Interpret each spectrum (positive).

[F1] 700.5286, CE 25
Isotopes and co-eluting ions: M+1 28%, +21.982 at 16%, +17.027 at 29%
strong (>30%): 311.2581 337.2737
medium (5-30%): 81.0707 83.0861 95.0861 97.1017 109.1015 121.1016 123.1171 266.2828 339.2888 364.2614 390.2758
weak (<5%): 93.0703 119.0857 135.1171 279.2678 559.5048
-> Ion formula C39H75NO7P+; adduct and structure open. Elutes at 9.4 min.

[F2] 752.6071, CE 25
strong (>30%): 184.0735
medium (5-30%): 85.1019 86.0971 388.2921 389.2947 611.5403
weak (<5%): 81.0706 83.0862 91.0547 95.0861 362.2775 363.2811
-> Small ions: 86.0971 C5H12N+, 85.1019 C6H13+. No formula scored well. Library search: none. The spectrum may be mixed. Elutes at 9.4 min.

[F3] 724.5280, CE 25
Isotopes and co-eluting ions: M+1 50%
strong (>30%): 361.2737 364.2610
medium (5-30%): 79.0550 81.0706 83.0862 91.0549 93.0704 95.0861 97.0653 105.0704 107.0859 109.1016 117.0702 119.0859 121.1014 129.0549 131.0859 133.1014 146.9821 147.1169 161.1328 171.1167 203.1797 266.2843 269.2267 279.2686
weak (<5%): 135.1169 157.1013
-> Ion formula C41H75NO7P+; adduct and structure open. Elutes at 9.4 min.

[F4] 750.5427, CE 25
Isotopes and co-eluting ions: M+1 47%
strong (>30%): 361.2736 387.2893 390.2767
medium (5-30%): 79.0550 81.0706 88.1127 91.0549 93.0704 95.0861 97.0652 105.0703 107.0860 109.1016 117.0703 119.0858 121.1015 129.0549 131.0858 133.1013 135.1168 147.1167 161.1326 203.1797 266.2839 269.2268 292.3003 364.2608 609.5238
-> Ion formula C43H77NO7P+; adduct and structure open. Estimated probability 1.00. Elutes at 9.4 min.
Peak formulas, by exact mass: 79.0550 C6H7+ | 81.0706 C6H9+ | 88.1127 C5H14N+ | 91.0549 C7H7+ | 93.0704 C7H9+ | 95.0861 C7H11+ | 97.0652 C6H9O+ | 105.0703 C8H9+ | 107.0860 C8H11+ | 109.1016 C8H13+ | 117.0703 C9H9+ | 119.0858 C9H11+ | 121.1015 C9H13+ | 129.0549 C6H9O3+ | 131.0858 C10H11+ | 133.1013 C10H13+ | 135.1168 C10H15+ | 147.1167 C11H15+ | 161.1326 C12H17+ | 203.1797 C15H23+ | 269.2268 C20H29+

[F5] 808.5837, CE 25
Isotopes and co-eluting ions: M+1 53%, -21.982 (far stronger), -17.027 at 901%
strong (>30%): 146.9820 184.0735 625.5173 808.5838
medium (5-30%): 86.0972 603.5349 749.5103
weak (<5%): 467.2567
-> Tentative composition C44H84NNaO8P+. Estimated probability 0.77. Elutes at 9.5 min.
Peak formulas, by exact mass: 86.0972 C5H12N+ | 146.9820 C2H5NaO4P+ | 603.5349 C37H72NaO4+ | 808.5838 precursor

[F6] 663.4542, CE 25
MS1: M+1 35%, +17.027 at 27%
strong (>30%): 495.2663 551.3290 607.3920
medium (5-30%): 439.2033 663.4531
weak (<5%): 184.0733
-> Likely Tris(2,4-di-tert-butylphenyl)phosphate, CC(C)(C)c1ccc(OP(=O)(Oc2ccc(C(C)(C)C)cc2C(C)(C)C)Oc2ccc(C(C)(C)C)cc2C(C)(C)C)c(C(C)(C)C)c1 (C42H63O4P, [M+H]+). Elutes at 9.5 min.

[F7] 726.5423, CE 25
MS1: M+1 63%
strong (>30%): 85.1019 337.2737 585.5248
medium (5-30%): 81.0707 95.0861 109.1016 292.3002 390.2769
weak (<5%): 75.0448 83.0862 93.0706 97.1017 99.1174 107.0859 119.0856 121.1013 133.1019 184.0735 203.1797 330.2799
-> Ion formula C41H77NO7P+; adduct and structure open. Elutes at 9.5 min.

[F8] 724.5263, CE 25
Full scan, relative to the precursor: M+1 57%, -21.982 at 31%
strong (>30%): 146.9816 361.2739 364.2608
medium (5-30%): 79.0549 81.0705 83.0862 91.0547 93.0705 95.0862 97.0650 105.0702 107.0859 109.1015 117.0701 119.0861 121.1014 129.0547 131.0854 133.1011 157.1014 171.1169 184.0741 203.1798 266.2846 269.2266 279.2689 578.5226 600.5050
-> Ion formula C41H75NO7P+; adduct and structure open. Estimated probability 1.00. Elutes at 9.5 min.
Peak formulas, by exact mass: 79.0549 C6H7+ | 81.0705 C6H9+ | 83.0862 C6H11+ | 91.0547 C7H7+ | 93.0705 C7H9+ | 95.0862 C7H11+ | 97.0650 C6H9O+ | 105.0702 C8H9+ | 107.0859 C8H11+ | 109.1015 C8H13+ | 117.0701 C9H9+ | 119.0861 C9H11+ | 121.1014 C9H13+ | 129.0547 C6H9O3+ | 131.0854 C10H11+ | 133.1011 C10H13+ | 157.1014 C12H13+ | 171.1169 C13H15+ | 184.0741 C5H15NO4P+ | 203.1798 C15H23+ | 266.2846 C18H36N+ | 279.2689 C19H35O+

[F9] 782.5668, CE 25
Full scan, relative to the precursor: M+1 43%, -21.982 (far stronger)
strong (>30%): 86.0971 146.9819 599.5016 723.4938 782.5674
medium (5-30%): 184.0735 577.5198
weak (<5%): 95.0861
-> Likely the lipid PC 34:1 (C42H82NO8P, [M+Na]+). Estimated probability 0.78. Elutes at 9.5 min.
Peak formulas, by exact mass: 86.0971 C5H12N+ | 146.9819 C2H5NaO4P+ | 577.5198 C35H70NaO4+ | 782.5674 precursor

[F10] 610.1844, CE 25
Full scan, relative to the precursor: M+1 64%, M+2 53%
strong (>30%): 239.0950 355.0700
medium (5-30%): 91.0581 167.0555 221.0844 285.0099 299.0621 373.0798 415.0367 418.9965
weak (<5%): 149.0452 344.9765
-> Reads as siloxane background ion. Estimated probability 0.95. Elutes at 9.5 min.

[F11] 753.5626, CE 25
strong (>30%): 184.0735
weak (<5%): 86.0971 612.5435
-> Likely the lipid PE O-38:5 (C43H78NO7P, [M+H]+). What was isolated is the M+1 isotope of that ion. Estimated probability 0.86. The spectrum may be mixed. Elutes at 9.5 min.

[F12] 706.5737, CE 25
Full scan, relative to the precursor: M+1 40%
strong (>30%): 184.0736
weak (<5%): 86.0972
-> Likely formula C39H80NO7P ([M+H]+, ion C39H81NO7P+). Estimated probability 0.89. Elutes at 9.6 min.
Peak formulas, by exact mass: 184.0736 C5H15NO4P+

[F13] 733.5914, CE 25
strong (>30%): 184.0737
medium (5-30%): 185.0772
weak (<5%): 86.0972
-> Lipid PC O-33:1 (C41H82NO7P, [M+H]+); chains and positions are not fixed. What was isolated is the M+1 isotope of that ion. Estimated probability 0.90. Elutes at 9.6 min.

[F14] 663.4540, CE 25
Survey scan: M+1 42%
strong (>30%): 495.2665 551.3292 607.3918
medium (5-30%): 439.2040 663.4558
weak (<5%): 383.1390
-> Likely Tris(2,4-di-tert-butylphenyl)phosphate, CC(C)(C)c1ccc(OP(=O)(Oc2ccc(C(C)(C)C)cc2C(C)(C)C)Oc2ccc(C(C)(C)C)cc2C(C)(C)C)c(C(C)(C)C)c1 (C42H63O4P, [M+H]+). Elutes at 9.6 min.

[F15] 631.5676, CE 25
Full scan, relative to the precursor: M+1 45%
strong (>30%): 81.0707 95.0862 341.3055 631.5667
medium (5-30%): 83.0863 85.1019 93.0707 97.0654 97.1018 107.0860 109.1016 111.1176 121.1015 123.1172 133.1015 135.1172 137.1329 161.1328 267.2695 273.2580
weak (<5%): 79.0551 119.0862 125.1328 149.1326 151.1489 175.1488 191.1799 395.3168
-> Ion formula C41H75O4+; adduct and structure open. Estimated probability 1.00. Elutes at 9.6 min.
Peak formulas, by exact mass: 79.0551 C6H7+ | 81.0707 C6H9+ | 83.0863 C6H11+ | 85.1019 C6H13+ | 93.0707 C7H9+ | 95.0862 C7H11+ | 97.0654 C6H9O+ | 97.1018 C7H13+ | 107.0860 C8H11+ | 109.1016 C8H13+ | 111.1176 C8H15+ | 119.0862 C9H11+ | 121.1015 C9H13+ | 123.1172 C9H15+ | 125.1328 C9H17+ | 133.1015 C10H13+ | 135.1172 C10H15+ | 137.1329 C10H17+ | 149.1326 C11H17+ | 151.1489 C11H19+ | 161.1328 C12H17+ | 175.1488 C13H19+ | 191.1799 C14H23+ | 267.2695 C18H35O+ | 273.2580 C20H33+ | 395.3168 C24H43O4+ | 631.5667 precursor

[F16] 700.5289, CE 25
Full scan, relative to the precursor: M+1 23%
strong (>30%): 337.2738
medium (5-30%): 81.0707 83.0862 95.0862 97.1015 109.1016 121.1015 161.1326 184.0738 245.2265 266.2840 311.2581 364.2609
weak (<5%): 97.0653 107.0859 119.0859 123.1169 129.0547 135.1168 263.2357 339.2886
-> Ion formula C39H75NO7P+; adduct and structure open. Elutes at 9.7 min.

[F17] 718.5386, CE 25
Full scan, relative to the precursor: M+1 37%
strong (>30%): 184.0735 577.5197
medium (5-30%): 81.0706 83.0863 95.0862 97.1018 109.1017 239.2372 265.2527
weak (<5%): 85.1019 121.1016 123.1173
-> Ion formula C39H77NO8P+; adduct and structure open. Elutes at 9.7 min.

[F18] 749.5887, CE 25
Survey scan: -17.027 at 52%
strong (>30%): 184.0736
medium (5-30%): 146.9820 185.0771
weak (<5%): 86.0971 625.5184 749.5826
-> Lipid PC 33:0 (C41H82NO8P, [M+H]+); chains and positions are not fixed. What was isolated is the M+1 isotope of that ion. Estimated probability 0.92. Elutes at 9.7 min.

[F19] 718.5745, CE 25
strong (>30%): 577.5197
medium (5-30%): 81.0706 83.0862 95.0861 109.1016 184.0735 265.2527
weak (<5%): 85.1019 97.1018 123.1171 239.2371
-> Ion formula C40H81NO7P+; adduct and structure open. This scan alone may not settle the call. The spectrum may be mixed. Elutes at 9.7 min.

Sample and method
Organism: Homo sapiens
Instrument: Thermo Q Exactive Orbitrap
Medium: DMEM with 10% fetal bovine serum
Method: positive ion mode
Genotype: STBD1 knockdown (shSTBD1)
Material: renal cancer cells
Extract: methanol-chloroform lipid extraction
Strain: RCC4
Title: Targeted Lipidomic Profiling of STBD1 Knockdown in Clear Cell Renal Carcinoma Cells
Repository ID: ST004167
